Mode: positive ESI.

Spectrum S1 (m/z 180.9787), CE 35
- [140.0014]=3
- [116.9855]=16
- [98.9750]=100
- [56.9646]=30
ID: Reads as inorganic or metal-containing ion. The spectrum may be mixed. Eluted at 10.3 min.

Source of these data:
Sample origin: Homo sapiens
Acquired on: Thermo Orbitrap Fusion Lumos Tribrid
This injection: time: day 28 after CAR T infusion; material: bone marrow serum; method: HILIC positive; treatment: CD19 CAR T cell therapy; clinical group: leukemia, short-term responder to CD19 CAR T therapy; outcome: Short term responders
Title: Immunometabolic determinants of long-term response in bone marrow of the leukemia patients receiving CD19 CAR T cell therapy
